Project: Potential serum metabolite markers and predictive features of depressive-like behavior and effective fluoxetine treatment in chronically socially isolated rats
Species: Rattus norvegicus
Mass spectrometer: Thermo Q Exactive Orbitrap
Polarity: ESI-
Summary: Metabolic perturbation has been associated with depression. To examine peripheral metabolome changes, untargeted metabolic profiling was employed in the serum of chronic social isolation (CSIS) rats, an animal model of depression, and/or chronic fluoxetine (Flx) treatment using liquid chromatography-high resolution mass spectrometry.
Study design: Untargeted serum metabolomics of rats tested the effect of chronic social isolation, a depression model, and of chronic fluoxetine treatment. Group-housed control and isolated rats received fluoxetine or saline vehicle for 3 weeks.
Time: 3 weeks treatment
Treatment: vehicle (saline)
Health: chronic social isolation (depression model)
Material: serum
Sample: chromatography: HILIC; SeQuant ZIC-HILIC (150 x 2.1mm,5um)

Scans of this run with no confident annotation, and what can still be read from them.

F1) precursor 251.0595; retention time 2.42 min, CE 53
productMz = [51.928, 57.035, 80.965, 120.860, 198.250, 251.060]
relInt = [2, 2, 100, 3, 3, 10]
label = ["", "", "HO3S-", "", "", "C9H15O6S- (precursor)"]
Call: Ion C9H15O6S-, likely [M-H]- of C9H16O6S; structure open. This scan alone may not settle the call.

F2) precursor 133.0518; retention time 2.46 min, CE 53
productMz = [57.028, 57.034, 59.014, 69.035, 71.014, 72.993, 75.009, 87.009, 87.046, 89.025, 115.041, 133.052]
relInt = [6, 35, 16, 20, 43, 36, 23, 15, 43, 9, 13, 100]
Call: Losses from the precursor: H2O to 115.041, CH2O2 to 87.046, C2H6O to 87.009. No formula scored well. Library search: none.

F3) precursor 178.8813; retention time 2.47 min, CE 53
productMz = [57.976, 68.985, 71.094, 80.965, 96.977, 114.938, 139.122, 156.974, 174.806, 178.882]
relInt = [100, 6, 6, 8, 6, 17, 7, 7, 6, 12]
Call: Likely inorganic or metal-containing ion.

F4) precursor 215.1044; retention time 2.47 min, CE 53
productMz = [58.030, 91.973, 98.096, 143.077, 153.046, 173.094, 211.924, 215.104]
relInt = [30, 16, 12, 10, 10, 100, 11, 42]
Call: Losses from the precursor: C2H2O to 173.094. No formula scored well. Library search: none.

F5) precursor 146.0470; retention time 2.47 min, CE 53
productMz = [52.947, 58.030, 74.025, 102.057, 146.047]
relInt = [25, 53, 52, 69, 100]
label = ["", "C2H4NO- loss of C3H4O3", "C2H4NO2- loss of C3H4O2", "C4H8NO2- loss of CO2", "C5H8NO4- (precursor)"]
Call: Ion C5H8NO4-, likely [M-H]- of C5H9NO4; structure open. Likely class: Carboxylic acids and derivatives.
Structure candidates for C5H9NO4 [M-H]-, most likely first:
  0.14 3-(Carboxymethylamino)propanoic acid, O=C(O)CCNCC(=O)O
  0.12 glutamic acid, NC(CCC(=O)O)C(=O)O
  0.07 N-lactoyl-Glycine, CC(O)C(=O)NCC(=O)O
  0.07 4-amino-3-hydroxyoxolane-2-carboxylic acid, NC1COC(C(=O)O)C1O
  0.60 not listed

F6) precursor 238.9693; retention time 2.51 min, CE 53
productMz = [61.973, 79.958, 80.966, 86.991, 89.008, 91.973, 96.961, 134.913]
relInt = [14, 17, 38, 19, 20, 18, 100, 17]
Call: Likely inorganic or metal-containing ion.

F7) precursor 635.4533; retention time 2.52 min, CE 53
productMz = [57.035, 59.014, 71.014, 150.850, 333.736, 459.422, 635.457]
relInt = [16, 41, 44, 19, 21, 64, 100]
label = ["C3H5O-", "C2H3O2-", "C3H3O2-", "", "", "C31H55O2-", "C37H63O8- (precursor)"]
Call: Ion C37H63O8-, likely [M-H]- of C37H64O8; structure open. This scan alone may not settle the call.
Structure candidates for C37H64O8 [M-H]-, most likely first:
  0.16 CCCCCCCCCCCCCCCCCCCCCCCCCc1cc(O)cc(OC2OC(C(=O)O)C(O)C(O)C2O)c1 (in silico)
  0.84 not listed

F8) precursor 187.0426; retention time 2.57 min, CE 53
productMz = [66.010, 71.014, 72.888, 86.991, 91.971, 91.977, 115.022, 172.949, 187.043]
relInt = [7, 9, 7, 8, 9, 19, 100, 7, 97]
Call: Ranked ion formulas (unconfirmed): C8H11O3S- 0.55. If right, neutral C8H12O3S, [M-H]-. Assuming C8H11O3S-: main product ions: 115.022 C5H7OS-, 86.991 C3H3OS-, 71.014 C3H3O2-. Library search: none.

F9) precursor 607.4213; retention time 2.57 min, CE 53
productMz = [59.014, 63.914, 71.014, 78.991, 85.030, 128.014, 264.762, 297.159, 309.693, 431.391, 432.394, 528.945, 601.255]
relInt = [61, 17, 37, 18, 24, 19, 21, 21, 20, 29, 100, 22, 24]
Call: Best ion formula, uncertain: C35H59O8-. This scan alone may not settle the call.

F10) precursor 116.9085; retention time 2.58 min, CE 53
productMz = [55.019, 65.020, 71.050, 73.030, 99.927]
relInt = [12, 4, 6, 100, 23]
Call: No formula scored well. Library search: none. The spectrum may be mixed.

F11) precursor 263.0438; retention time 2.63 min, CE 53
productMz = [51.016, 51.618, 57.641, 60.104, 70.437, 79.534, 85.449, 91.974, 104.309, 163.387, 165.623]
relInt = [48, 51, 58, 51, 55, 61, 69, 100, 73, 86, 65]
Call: Best ion formula, uncertain: C9H12ClN2O5-. This ion alone may not settle the call. Much of the strong signal is not assigned to this ion.

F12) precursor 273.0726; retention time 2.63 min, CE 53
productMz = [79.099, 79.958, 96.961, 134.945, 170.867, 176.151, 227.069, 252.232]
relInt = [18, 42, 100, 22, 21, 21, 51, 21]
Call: Likely inorganic or metal-containing ion.

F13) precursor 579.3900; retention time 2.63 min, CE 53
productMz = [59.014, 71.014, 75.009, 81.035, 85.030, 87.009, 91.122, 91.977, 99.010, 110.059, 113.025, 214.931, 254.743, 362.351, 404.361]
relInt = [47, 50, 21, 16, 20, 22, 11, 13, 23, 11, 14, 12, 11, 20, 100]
label = ["C2H3O2-", "C3H3O2-", "C2H3O3-", "C5H5O-", "C4H5O2-", "C3H3O3-", "", "", "C4H3O3-", "", "C5H5O3-", "", "", "", ""]
Call: Best ion formula, uncertain: C33H55O8-.
Structure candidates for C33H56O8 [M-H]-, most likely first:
  0.13 CCCCCCCCCCCCCCCCCCCCCc1cc(O)cc(OC2OC(C(=O)O)C(O)C(O)C2O)c1 (in silico)
  0.87 not listed

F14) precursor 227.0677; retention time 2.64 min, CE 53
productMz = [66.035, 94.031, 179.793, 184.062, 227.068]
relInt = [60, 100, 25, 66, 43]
label = ["C4H4N-", "C5H4NO-", "", "C8H10NO4- loss of HNCO", "C9H11N2O5- (precursor)"]
Call: Ion C9H11N2O5-, likely [M-H]- of C9H12N2O5; structure open.
Structure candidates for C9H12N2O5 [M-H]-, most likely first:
  0.14 deoxyuridine, O=c1ccn(C2CC(O)C(CO)O2)c(=O)[nH]1
  0.04 O=c1ccn(C2COC(CO)C2O)c(=O)[nH]1
  0.82 not listed

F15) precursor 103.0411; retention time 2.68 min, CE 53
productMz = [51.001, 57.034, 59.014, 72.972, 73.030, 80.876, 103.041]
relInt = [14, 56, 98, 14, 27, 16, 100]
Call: No formula scored well. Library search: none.
